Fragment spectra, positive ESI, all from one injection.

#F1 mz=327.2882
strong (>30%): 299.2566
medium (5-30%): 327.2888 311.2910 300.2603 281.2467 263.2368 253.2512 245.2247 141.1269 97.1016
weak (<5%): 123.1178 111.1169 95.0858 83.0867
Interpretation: Ion formula C20H39O3+; adduct and structure open. A better scan would help confirm this. Eluted at 10.7 min.

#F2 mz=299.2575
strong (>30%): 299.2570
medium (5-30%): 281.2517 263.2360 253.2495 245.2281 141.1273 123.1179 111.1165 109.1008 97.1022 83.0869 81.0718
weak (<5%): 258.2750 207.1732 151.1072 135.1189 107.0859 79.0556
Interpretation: Ion formula C18H35O3+; adduct and structure open. A better scan would help confirm this. Eluted at 10.6 min.

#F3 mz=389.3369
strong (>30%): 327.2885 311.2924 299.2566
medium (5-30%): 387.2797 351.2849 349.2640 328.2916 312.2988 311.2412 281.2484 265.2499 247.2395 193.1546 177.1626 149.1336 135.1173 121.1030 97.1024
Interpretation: Losses from the precursor: C6H6 to 311.2924. By mass alone: 149.1336 C11H17+, 135.1173 C10H15+. Eluted at 10.5 min.

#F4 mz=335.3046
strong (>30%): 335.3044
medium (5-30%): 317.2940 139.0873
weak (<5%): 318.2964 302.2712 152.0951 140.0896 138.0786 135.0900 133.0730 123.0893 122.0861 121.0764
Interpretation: Tentative composition C21H39N2O+. A better scan would help confirm this. Eluted at 10.7 min.

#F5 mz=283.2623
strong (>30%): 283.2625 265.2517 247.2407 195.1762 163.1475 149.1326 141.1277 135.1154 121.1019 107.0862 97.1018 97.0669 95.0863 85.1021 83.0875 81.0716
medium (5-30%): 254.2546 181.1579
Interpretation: Ion formula C18H35O2+; adduct and structure open. A better scan would help confirm this. Eluted at 10.6 min.

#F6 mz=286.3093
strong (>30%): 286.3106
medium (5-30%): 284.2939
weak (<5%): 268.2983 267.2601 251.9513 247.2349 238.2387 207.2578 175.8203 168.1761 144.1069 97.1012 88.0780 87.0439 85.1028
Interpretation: Tentative composition C18H40NO+. A better scan would help confirm this. Eluted at 10.7 min.

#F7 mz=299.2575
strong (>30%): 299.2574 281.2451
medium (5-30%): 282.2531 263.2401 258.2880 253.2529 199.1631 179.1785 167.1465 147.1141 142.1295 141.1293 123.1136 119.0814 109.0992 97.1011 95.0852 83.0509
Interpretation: Ion formula C18H35O3+; adduct and structure open. Eluted at 10.6 min.

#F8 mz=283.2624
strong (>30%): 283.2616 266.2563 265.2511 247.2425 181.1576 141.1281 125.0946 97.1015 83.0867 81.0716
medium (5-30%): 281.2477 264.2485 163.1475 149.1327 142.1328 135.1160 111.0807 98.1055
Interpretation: Ion formula C18H35O2+; adduct and structure open. A better scan would help confirm this. Eluted at 10.6 min.

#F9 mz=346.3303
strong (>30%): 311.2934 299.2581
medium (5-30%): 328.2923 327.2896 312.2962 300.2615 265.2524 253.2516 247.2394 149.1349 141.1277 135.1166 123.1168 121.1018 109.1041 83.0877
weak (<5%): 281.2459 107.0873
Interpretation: Tentative composition C20H44NO3+. Some main peaks are unassigned, so the spectrum may be mixed. Eluted at 10.5 min.

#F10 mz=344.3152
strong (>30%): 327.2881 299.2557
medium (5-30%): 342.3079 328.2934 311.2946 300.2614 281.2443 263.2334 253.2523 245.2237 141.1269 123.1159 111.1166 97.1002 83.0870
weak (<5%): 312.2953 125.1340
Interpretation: Ion formula C20H42NO3+; adduct and structure open. A better scan would help confirm this. Eluted at 10.6 min.

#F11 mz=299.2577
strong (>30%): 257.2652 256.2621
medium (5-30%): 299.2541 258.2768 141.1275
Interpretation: Ion formula C18H35O3+; adduct and structure open. A better scan would help confirm this. Some main peaks are unassigned, so the spectrum may be mixed. Eluted at 10.8 min.

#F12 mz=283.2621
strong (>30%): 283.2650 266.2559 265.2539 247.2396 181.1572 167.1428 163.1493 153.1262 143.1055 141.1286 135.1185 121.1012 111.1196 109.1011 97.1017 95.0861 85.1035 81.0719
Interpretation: Ion formula C18H35O2+; adduct and structure open. Eluted at 10.6 min.

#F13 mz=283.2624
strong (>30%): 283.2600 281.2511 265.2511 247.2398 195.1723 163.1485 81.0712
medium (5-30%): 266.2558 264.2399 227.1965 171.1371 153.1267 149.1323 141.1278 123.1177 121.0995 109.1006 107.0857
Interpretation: By mass alone: 141.1278 C9H17O+, 123.1177 C9H15+, 109.1006 C8H13+. Eluted at 10.6 min.

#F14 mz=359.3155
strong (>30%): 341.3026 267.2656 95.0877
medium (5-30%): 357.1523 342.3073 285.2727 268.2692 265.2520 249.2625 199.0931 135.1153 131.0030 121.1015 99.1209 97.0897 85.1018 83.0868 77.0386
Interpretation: Ion formula C21H43O4+; adduct and structure open. Some main peaks are unassigned, so the spectrum may be mixed. Eluted at 10.7 min.

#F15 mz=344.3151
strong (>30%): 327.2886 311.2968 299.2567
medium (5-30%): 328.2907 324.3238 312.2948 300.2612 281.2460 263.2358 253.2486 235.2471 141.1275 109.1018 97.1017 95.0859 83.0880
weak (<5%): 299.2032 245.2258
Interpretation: Ion formula C20H42NO3+; adduct and structure open. A better scan would help confirm this. Eluted at 10.5 min.

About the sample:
Species: Mus musculus
Instrument: maXis
Run details: treatment: high-fat diet; antibiotics: none; material: feces; method: reverse phase C18, ESI positive, maXis Impact HD; health: NASH driven HCC, TGFbrko; extract: ethanol-water (9:1); time: 5 months; strain: FVB
Title: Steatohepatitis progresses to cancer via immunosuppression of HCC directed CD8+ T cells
